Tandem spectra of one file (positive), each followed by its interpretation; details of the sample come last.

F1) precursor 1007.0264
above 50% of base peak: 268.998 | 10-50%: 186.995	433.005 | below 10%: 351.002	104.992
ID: Probably not a sample metabolite as such: salt cluster ion, C24H36O24Na13+. Observed at 2.5 min.

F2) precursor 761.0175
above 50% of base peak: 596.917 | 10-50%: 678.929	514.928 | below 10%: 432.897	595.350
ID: Probably not a sample metabolite as such: salt cluster ion, C18H27O18Na10+. A better scan would help confirm this. Observed at 2.5 min.

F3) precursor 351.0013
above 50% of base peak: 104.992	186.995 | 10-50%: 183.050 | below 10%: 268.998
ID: Probably not a sample metabolite as such: salt cluster ion, C8H12O8Na5+. Observed at 2.6 min.

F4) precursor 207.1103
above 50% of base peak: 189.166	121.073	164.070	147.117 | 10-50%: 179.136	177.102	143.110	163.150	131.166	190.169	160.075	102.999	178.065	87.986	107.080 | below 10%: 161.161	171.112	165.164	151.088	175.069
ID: Unknown. Observed at 2.6 min.

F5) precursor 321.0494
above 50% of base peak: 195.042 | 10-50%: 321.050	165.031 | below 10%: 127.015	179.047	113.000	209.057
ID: Formula candidates: C8H19O9P2+ (score 0.79, explains 100%); C14H15ClNaO5+ (score 0.14, explains 100%). Top candidate: [M+H]+ of C8H18O9P2. Assuming C8H19O9P2+: main product ions: 195.042 C6H12O5P+, 165.031 C5H10O4P+, 127.015 C2H8O4P+. Observed at 2.4 min.

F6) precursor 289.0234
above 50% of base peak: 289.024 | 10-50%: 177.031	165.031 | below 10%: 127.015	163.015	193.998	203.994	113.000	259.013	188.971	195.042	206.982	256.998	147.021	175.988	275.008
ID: Likely COP1(=O)OCC2(CO1)COP(=O)(OC)OC2 (C7H14O8P2, [M+H]+). Observed at 2.3 min.
Candidates for C7H14O8P2 [M+H]+, with the chance of each: COP1(=O)OCC2(CO1)COP(=O)(OC)OC2, p=0.78 | none of these, p=0.22
Peak formulas, by exact mass: m/z 113.000 CH6O4P+ loss of C6H9O4P | m/z 127.015 C2H8O4P+ loss of C5H7O4P | m/z 147.021 C5H8O3P+ loss of C2H7O5P | m/z 163.015 C5H8O4P+ loss of C2H7O4P | m/z 165.031 C5H10O4P+ loss of C2H5O4P | m/z 177.031 C6H10O4P+ loss of CH5O4P | m/z 188.971 C2H7O6P2+ loss of C5H8O2 | m/z 195.042 C6H12O5P+ loss of CH3O3P | m/z 206.982 C2H9O7P2+ loss of C5H6O | m/z 256.998 C6H11O7P2+ loss of CH4O | m/z 259.013 C6H13O7P2+ loss of CH2O | m/z 275.008 C6H13O8P2+ loss of CH2 | m/z 289.024 C7H15O8P2+ precursor

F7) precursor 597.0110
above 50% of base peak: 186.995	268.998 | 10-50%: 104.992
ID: Probably not a sample metabolite as such: salt cluster ion, C14H21O14Na8+. Observed at 2.5 min.

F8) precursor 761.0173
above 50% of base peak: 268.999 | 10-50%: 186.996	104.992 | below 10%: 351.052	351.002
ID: Probably not a sample metabolite as such: salt cluster ion, C18H27O18Na10+. Observed at 2.6 min.

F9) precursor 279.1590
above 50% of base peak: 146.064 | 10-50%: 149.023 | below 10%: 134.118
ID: Ion formula C16H23O4+; adduct and structure open. A better scan would help confirm this. Much of the strong signal is not assigned to this ion. Observed at 2.9 min.

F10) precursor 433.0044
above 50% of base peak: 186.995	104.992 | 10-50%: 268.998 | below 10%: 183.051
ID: Probably not a sample metabolite as such: salt cluster ion, C10H15O10Na6+. Observed at 2.6 min.

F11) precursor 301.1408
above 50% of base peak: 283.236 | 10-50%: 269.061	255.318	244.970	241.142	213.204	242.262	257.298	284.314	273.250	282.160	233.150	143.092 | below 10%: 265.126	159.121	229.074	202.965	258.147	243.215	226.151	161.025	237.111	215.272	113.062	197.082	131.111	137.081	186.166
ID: Tentative composition C16H22NaO4+. A better scan would help confirm this. Observed at 2.9 min.

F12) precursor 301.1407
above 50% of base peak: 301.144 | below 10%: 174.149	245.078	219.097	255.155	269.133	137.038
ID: Losses from the precursor: C4H8 to 245.078. By mass alone: 174.149 C9H20NO2+. Observed at 2.7 min.

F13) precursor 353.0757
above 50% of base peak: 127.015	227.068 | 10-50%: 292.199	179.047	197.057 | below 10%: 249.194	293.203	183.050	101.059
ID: C9H23O10P2+; most likely C9H22O10P2 as [M+H]+. No structure assigned. Observed at 2.4 min.
Candidates for C9H22O10P2 [M+H]+, with the chance of each: COP(=O)(OC)OCC(CO)(CO)COP(=O)(OC)OC (in silico), p=0.18 | none of these, p=0.82
Peak formulas, by exact mass: m/z 127.015 C2H8O4P+ | m/z 179.047 C6H12O4P+ loss of C3H11O6P | m/z 197.057 C6H14O5P+ loss of C3H9O5P | m/z 227.068 C7H16O6P+ loss of C2H7O4P

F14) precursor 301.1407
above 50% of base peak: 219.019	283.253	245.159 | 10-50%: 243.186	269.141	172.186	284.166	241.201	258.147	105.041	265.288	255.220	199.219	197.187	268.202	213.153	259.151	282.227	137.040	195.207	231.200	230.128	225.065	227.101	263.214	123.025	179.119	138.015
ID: Ion formula C16H22NaO4+; adduct and structure open. A better scan would help confirm this. Observed at 2.7 min.

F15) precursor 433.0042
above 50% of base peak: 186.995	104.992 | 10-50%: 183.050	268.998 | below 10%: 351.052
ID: Probably not a sample metabolite as such: salt cluster ion, C10H15O10Na6+. Observed at 2.8 min.

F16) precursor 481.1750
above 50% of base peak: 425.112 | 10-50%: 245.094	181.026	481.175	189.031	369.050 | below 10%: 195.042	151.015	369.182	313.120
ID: Losses from the precursor: C4H8 to 425.112. Formula candidates: C20H35O9P2+ (score 0.17, explains 100%). Observed at 2.9 min.

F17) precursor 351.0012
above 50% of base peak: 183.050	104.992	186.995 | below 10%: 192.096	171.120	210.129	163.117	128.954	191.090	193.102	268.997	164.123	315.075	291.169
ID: Probably not a sample metabolite as such: salt cluster ion, C8H12O8Na5+. Observed at 2.8 min.

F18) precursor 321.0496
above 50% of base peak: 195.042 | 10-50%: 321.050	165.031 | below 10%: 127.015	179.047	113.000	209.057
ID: Formula candidates: C8H19O9P2+ (score 0.77, explains 100%); C14H15ClNaO5+ (score 0.14, explains 100%). Top candidate: [M+H]+ of C8H18O9P2. Assuming C8H19O9P2+: main product ions: 195.042 C6H12O5P+, 165.031 C5H10O4P+, 127.015 C2H8O4P+. Observed at 2.6 min.

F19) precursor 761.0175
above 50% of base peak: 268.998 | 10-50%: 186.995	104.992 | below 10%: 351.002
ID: Probably not a sample metabolite as such: salt cluster ion, C18H27O18Na10+. Observed at 2.5 min.

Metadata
Sample origin: Homo sapiens
MS platform: LTQ Velos ETD
This injection: clinical group: reference population (no known metabolic disease); method: lipidomics LC-MS/MS positive mode; material: cerebrospinal fluid
Project: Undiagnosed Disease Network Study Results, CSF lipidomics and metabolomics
